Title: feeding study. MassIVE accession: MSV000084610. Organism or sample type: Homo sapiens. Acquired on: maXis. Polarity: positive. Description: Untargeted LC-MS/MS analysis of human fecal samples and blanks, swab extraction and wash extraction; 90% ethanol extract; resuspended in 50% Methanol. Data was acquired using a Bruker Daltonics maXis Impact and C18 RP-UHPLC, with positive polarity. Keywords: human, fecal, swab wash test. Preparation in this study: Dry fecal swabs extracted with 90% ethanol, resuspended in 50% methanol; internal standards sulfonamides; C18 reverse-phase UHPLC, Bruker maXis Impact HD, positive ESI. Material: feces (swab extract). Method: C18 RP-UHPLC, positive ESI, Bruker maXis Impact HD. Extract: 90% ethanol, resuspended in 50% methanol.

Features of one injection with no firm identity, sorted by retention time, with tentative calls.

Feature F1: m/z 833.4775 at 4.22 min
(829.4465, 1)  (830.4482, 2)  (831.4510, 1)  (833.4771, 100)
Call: Ion formula probably C36H74NaO19+. Another ion of the same compound would help confirm this.

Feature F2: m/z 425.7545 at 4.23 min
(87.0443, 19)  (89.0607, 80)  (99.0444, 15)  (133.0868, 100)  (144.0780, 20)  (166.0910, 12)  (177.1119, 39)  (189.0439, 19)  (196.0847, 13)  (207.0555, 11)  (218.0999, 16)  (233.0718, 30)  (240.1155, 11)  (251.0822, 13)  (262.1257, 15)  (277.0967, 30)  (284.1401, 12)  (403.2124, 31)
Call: Small ions: 89.0607 C4H9O2+, 87.0443 C4H7O2+. Commonly read as 89.0607 (polyethylene glycol unit), though other structures fit. No formula scored well. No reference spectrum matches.

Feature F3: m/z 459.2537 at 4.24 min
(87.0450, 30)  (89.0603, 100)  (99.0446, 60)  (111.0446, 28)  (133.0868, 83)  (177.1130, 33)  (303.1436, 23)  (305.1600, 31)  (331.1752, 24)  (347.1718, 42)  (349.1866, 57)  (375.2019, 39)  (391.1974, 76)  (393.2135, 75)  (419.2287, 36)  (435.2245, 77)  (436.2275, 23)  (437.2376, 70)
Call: Small ions: 89.0603 C4H9O2+, 87.0450 C4H7O2+. Commonly read as 89.0603 (polyethylene glycol unit), though other structures fit. No formula scored well. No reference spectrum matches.

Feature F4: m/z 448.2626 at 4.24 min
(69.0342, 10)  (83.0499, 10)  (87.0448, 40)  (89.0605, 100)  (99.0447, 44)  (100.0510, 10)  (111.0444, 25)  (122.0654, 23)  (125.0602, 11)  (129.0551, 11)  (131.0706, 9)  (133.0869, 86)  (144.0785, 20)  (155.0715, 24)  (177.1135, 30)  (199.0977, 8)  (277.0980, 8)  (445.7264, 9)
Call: Small ions: 89.0605 C4H9O2+, 87.0448 C4H7O2+. Commonly read as 89.0605 (polyethylene glycol unit), though other structures fit. No formula scored well. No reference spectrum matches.

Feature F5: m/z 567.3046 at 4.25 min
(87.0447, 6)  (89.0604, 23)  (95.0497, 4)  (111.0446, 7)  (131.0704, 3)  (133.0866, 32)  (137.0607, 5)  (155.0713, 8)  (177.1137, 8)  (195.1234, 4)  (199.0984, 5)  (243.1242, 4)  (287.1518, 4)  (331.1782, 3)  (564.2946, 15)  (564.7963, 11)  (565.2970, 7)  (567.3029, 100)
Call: Small ions: 89.0604 C4H9O2+, 87.0447 C4H7O2+. Commonly read as 89.0604 (polyethylene glycol unit), though other structures fit. No formula scored well. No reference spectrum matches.

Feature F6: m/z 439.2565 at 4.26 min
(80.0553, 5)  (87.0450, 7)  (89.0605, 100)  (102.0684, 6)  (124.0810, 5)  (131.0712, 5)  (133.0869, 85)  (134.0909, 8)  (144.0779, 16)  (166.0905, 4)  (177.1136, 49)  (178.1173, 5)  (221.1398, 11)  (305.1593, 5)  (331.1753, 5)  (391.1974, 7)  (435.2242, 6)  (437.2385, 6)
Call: Small ions: 89.0605 C4H9O2+, 87.0450 C4H7O2+. Commonly read as 89.0605 (polyethylene glycol unit), though other structures fit. No formula scored well. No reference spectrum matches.

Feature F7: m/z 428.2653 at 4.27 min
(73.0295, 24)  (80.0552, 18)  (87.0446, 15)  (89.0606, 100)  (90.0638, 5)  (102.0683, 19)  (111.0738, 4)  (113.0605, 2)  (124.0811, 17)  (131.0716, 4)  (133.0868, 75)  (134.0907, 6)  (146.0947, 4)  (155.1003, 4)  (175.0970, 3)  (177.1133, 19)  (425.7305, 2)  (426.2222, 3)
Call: Small ions: 89.0606 C4H9O2+, 87.0446 C4H7O2+, 73.0295 C3H5O2+. Commonly read as 89.0606 (polyethylene glycol unit), though other structures fit. Formula candidates: C22H38NO7+ (70% of fragment height). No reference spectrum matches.

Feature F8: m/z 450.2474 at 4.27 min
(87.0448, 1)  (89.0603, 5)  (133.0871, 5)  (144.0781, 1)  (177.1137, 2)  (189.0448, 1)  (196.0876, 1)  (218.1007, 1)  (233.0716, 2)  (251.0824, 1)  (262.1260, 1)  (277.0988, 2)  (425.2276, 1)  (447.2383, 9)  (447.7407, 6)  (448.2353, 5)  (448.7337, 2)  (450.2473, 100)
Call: Small ions: 89.0603 C4H9O2+, 87.0448 C4H7O2+. Commonly read as 89.0603 (polyethylene glycol unit), though other structures fit. No formula scored well. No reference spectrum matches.

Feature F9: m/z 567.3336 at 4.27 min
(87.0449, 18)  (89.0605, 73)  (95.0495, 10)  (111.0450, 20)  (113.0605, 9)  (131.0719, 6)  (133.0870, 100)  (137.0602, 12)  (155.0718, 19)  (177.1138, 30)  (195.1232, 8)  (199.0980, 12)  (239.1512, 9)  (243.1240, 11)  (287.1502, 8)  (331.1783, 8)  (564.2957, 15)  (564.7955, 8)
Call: Small ions: 89.0605 C4H9O2+, 87.0449 C4H7O2+. Commonly read as 89.0605 (polyethylene glycol unit), though other structures fit. Formula candidates: C34H47O7+ (88% of fragment height). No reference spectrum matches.

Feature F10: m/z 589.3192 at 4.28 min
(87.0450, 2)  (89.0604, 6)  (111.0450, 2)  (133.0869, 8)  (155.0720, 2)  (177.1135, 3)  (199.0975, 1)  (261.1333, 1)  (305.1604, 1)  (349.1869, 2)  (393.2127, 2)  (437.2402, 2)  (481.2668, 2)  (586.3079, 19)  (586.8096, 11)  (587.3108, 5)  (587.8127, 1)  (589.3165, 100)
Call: Small ions: 89.0604 C4H9O2+, 87.0450 C4H7O2+. Commonly read as 89.0604 (polyethylene glycol unit), though other structures fit. No formula scored well. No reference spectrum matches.

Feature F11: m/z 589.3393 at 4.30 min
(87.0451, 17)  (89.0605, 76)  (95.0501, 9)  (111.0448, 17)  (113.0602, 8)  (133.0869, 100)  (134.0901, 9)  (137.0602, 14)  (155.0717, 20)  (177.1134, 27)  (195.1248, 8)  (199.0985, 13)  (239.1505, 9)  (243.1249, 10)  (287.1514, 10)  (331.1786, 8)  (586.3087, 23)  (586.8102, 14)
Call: Small ions: 89.0605 C4H9O2+, 87.0451 C4H7O2+. Commonly read as 89.0605 (polyethylene glycol unit), though other structures fit. No formula scored well. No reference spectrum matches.

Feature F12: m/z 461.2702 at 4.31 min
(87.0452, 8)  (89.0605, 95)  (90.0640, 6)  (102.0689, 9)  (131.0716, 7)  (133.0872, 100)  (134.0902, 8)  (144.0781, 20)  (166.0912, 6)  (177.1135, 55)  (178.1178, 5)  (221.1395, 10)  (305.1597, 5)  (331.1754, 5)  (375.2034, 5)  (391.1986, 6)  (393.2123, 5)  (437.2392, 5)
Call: Small ions: 89.0605 C4H9O2+, 87.0452 C4H7O2+. Commonly read as 89.0605 (polyethylene glycol unit), though other structures fit. No formula scored well. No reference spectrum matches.

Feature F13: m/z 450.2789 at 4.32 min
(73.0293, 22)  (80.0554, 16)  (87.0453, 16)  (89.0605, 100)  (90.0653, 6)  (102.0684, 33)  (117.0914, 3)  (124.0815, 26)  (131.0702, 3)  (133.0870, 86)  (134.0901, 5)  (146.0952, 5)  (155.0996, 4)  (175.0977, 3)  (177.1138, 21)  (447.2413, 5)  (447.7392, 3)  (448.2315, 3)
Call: Small ions: 89.0605 C4H9O2+, 87.0453 C4H7O2+, 73.0293 C3H5O2+. Commonly read as 89.0605 (polyethylene glycol unit), though other structures fit. No formula scored well. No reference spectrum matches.

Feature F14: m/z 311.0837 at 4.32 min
(92.0503, 16) [C6H6N+]  (93.0559, 2)  (108.0452, 38) [C6H6NO+]  (109.0485, 2)  (127.0513, 4)  (141.0543, 4)  (154.0626, 10)  (155.0697, 6) [C8H11O3+]  (156.0127, 37) [C6H6NO2S+]  (156.0780, 100)  (157.0154, 2)  (157.0508, 2)  (157.0807, 6)  (173.0600, 9)  (218.0250, 9)  (230.0821, 5)  (245.1050, 11) [C12H13N4O2+ loss of H2O2S]  (311.0833, 14) [C12H15N4O4S+ precursor]
Call: Tentatively Sulfadimethoxine, COc1cc(NS(=O)(=O)c2ccc(N)cc2)nc(OC)n1 or a related isomer (C12H14N4O4S, [M+H]+). This scan alone may not settle the call.
Chance of each structure for C12H14N4O4S [M+H]+: Sulfadimethoxine, COc1cc(NS(=O)(=O)c2ccc(N)cc2)nc(OC)n1 0.20; Sulfadoxine, COc1ncnc(NS(=O)(=O)c2ccc(N)cc2)c1OC 0.06; none of these 0.74

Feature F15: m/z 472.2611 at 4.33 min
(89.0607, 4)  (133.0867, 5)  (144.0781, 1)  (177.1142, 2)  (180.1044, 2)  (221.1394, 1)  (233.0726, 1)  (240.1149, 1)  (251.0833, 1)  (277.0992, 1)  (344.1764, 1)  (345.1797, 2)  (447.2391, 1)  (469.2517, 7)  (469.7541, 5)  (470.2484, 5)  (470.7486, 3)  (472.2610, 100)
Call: Small ions: 89.0607 C4H9O2+. Commonly read as 89.0607 (polyethylene glycol unit), though other structures fit. No formula scored well. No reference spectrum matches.

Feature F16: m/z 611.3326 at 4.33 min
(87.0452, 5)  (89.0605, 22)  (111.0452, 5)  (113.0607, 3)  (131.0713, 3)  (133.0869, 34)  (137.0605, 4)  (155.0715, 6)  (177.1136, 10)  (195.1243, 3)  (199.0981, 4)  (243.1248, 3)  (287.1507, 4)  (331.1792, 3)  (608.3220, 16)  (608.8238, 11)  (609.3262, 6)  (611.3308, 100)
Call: Small ions: 89.0605 C4H9O2+, 87.0452 C4H7O2+. Commonly read as 89.0605 (polyethylene glycol unit), though other structures fit. No formula scored well. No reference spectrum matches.

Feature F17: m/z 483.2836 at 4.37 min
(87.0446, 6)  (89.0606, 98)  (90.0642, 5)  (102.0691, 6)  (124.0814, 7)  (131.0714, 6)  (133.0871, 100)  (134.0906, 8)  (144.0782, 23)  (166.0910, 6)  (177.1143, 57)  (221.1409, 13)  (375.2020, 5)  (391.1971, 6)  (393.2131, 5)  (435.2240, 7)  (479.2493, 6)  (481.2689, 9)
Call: Small ions: 89.0606 C4H9O2+, 87.0446 C4H7O2+. Commonly read as 89.0606 (polyethylene glycol unit), though other structures fit. No formula scored well. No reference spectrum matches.

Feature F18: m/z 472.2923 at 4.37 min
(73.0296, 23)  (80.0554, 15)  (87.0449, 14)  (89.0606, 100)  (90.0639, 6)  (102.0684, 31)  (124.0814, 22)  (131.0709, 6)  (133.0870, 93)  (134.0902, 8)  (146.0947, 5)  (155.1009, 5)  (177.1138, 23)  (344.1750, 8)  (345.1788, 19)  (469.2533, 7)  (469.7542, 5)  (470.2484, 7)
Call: Small ions: 89.0606 C4H9O2+, 87.0449 C4H7O2+, 73.0296 C3H5O2+. Commonly read as 89.0606 (polyethylene glycol unit), though other structures fit. No formula scored well. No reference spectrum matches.

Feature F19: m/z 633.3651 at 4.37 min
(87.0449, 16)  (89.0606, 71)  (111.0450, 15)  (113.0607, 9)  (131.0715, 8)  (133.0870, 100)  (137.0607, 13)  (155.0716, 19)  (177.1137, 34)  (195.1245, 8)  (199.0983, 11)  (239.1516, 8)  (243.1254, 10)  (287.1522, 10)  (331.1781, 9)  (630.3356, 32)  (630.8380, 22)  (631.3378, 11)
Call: Small ions: 89.0606 C4H9O2+, 87.0449 C4H7O2+. Commonly read as 89.0606 (polyethylene glycol unit), though other structures fit. No formula scored well. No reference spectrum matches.

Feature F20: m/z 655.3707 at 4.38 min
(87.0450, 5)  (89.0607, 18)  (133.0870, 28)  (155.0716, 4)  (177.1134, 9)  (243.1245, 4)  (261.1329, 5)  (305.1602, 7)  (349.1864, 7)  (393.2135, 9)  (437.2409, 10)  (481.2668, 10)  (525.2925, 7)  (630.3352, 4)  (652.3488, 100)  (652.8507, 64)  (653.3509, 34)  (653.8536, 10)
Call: Small ions: 89.0607 C4H9O2+, 87.0450 C4H7O2+. Commonly read as 89.0607 (polyethylene glycol unit), though other structures fit. No formula scored well. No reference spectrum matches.

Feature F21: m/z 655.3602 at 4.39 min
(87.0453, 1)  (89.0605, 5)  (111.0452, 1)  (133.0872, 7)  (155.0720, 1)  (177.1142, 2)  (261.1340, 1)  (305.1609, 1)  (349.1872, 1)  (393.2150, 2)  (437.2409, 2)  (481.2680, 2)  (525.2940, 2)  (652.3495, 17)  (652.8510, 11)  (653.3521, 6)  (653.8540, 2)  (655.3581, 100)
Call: Small ions: 89.0605 C4H9O2+, 87.0453 C4H7O2+. Commonly read as 89.0605 (polyethylene glycol unit), though other structures fit. No formula scored well. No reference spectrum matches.

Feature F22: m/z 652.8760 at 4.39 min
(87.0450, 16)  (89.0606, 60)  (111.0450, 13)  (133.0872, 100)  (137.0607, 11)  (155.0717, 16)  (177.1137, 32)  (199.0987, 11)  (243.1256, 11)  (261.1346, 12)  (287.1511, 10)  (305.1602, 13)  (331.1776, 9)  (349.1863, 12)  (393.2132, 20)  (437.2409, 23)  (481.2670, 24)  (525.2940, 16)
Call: Small ions: 89.0606 C4H9O2+, 87.0450 C4H7O2+. Commonly read as 89.0606 (polyethylene glycol unit), though other structures fit. No formula scored well. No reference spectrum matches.

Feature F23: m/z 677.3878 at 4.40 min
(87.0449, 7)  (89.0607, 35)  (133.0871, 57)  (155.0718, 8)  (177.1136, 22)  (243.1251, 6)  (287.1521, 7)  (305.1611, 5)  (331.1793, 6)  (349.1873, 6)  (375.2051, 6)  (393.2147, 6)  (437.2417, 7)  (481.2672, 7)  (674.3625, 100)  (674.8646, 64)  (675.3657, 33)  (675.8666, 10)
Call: Small ions: 89.0607 C4H9O2+, 87.0449 C4H7O2+. Commonly read as 89.0607 (polyethylene glycol unit), though other structures fit. No formula scored well. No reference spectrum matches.

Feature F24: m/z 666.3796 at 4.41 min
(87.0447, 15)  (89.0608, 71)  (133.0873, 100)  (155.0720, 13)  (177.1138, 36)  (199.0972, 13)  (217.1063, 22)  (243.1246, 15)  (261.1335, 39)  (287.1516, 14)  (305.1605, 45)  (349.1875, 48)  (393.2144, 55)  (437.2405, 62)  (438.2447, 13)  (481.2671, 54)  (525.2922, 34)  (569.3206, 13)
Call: Small ions: 89.0608 C4H9O2+, 87.0447 C4H7O2+. Commonly read as 89.0608 (polyethylene glycol unit), though other structures fit. No formula scored well. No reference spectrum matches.

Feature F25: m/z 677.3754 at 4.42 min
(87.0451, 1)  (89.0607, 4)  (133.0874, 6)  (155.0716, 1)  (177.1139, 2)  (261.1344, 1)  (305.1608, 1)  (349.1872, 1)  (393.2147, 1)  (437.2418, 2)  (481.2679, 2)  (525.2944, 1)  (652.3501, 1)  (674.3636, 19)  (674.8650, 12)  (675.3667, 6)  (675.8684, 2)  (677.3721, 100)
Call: Small ions: 89.0607 C4H9O2+, 87.0451 C4H7O2+. Commonly read as 89.0607 (polyethylene glycol unit), though other structures fit. No formula scored well. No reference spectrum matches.
